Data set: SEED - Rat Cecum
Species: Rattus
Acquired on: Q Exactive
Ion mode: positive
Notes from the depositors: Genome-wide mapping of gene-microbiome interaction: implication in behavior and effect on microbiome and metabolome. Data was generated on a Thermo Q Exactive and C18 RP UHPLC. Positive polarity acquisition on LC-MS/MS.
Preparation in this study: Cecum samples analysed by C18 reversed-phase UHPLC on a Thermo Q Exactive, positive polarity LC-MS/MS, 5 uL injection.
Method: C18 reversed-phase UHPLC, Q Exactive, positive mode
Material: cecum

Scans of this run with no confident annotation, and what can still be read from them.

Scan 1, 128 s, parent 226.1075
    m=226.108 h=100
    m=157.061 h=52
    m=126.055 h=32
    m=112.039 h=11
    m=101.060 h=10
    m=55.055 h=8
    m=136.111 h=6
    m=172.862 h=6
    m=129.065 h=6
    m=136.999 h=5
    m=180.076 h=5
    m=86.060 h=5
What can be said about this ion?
Tentative composition C11H16NO4+.

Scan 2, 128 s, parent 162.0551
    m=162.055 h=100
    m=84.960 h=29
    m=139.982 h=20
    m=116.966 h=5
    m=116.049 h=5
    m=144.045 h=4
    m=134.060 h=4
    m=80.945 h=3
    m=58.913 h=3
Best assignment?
Tentative composition C9H8NO2+.

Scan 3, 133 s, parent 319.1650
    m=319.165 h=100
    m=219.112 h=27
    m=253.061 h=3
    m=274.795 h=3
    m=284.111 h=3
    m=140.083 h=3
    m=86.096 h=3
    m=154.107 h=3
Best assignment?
Tentative composition C17H23N2O4+.
Peak formulas, by exact mass: 86.096 C5H12N+ | 219.112 C12H15N2O2+ | 319.165 C17H23N2O4+ (precursor)

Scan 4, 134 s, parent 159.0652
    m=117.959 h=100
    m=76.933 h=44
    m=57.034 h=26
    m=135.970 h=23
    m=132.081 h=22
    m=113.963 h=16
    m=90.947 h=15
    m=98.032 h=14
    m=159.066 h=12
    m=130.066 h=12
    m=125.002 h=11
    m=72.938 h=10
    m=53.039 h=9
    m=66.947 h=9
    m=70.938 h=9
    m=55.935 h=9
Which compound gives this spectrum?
Tentative composition C7H11O4+. This scan alone may not settle the call.

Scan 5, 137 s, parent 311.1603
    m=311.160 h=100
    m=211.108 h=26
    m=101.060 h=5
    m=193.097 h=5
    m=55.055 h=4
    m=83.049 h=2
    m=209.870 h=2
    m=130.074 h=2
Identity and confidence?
Tentative composition C15H23N2O5+. This scan alone may not settle the call.
Peak formulas, by exact mass: 55.055 C4H7+ | 83.049 C5H7O+ | 101.060 C5H9O2+ | 193.097 C10H13N2O2+ | 211.108 C10H15N2O3+ | 311.160 C15H23N2O5+ (precursor)

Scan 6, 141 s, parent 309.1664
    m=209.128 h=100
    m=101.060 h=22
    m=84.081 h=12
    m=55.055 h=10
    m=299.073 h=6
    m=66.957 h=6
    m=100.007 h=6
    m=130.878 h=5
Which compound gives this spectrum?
Fragments with one fitting formula: 101.060 C5H9O2+, 84.081 C5H10N+, 55.055 C4H7+.

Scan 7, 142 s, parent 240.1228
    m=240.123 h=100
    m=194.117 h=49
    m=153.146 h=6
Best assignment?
C12H18NO4+; most likely C12H17NO4 as [M+H]+. No structure assigned. This scan alone may not settle the call.
Peak formulas, by exact mass: 194.117 C11H16NO2+ (loss of CH2O2) | 240.123 C12H18NO4+ (precursor)

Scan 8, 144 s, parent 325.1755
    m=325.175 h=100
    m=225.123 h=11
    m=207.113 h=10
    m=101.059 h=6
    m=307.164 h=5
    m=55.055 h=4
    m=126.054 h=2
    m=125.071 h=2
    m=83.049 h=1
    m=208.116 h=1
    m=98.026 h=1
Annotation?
Tentative composition C16H25N2O5+. This scan alone may not settle the call.
Peak formulas, by exact mass: 55.055 C4H7+ | 83.049 C5H7O+ | 101.059 C5H9O2+ | 125.071 C6H9N2O+ | 126.054 C6H8NO2+ | 207.113 C11H15N2O2+ | 225.123 C11H17N2O3+ | 307.164 C16H23N2O4+ (loss of H2O) | 325.175 C16H25N2O5+ (precursor)

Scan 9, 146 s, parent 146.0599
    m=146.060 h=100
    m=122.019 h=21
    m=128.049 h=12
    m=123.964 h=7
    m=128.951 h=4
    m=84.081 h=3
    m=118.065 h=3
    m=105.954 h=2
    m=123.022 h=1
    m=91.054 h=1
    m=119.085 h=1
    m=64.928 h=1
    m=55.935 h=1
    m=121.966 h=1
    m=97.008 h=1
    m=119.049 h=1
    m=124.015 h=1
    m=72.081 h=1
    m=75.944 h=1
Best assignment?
Composition C9H8NO+; not identified further.

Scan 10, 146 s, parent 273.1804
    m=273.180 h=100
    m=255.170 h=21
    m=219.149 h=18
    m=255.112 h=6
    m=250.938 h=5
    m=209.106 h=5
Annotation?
Tentative composition C13H25N2O4+. This scan alone may not settle the call.
Peak formulas, by exact mass: 219.149 C13H19N2O+ (loss of 3 H2O) | 255.170 C13H23N2O3+ (loss of H2O) | 273.180 C13H25N2O4+ (precursor)
Ranked candidates for C13H24N2O4 [M+H]+: 1,3-bis(2-hydroxybutyl)-5,5-dimethylimidazolidine-2,4-dione, CCC(O)CN1C(=O)N(CC(O)CC)C(C)(C)C1=O: 0.14 | CCCN=C1NC2C(CC(C(C)(C)O)C(O)C2O)O1: 0.03 | something else: 0.83

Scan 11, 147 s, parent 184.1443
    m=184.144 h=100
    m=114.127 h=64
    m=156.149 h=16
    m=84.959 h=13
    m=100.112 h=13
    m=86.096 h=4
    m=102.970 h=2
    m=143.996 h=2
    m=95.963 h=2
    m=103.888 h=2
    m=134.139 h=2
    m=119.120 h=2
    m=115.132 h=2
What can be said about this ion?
C9H18N3O+; most likely C9H17N3O as [M+H]+. No structure assigned.
Peak formulas, by exact mass: 86.096 C5H12N+ (loss of C4H6N2O) | 100.112 C6H14N+ (loss of C3H4N2O) | 114.127 C7H16N+ (loss of C2H2N2O) | 156.149 C8H18N3+ (loss of CO) | 184.144 C9H18N3O+ (precursor)
Ranked candidates for C9H17N3O [M+H]+: CCCCCC1C(=O)N=C(N)N1C (in silico): 0.16 | something else: 0.84

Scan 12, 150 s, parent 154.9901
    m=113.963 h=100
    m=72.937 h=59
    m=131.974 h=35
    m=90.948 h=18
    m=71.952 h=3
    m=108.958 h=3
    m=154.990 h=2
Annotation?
Reads as inorganic or metal-containing ion.

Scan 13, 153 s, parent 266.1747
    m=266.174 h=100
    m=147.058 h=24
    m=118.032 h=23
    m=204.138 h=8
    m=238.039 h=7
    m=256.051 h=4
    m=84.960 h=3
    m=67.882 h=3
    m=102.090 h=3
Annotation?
Tentative composition C15H24NO3+. This scan alone may not settle the call.

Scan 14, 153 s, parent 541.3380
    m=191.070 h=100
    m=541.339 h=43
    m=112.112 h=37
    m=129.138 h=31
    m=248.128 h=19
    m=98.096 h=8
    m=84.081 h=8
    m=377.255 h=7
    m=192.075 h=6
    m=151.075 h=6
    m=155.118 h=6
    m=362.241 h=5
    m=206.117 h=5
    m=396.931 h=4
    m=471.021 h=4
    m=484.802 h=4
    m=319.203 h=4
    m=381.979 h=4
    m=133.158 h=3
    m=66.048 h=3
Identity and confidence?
C30H45N4O5+; most likely C30H44N4O5 as [M+H]+. No structure assigned.
Peak formulas, by exact mass: 84.081 C5H10N+ | 98.096 C6H12N+ | 112.112 C7H14N+ | 129.138 C7H17N2+ | 151.075 C9H11O2+ | 155.118 C8H15N2O+ | 191.070 C11H11O3+ | 206.117 C12H16NO2+ | 248.128 C14H18NO3+ | 377.255 C20H33N4O3+ | 541.339 C30H45N4O5+ (precursor)

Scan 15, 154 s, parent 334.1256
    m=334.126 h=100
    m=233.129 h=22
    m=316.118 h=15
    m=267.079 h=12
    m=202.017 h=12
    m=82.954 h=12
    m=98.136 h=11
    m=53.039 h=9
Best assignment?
Tentative composition C15H21NNaO6+. This scan alone may not settle the call.
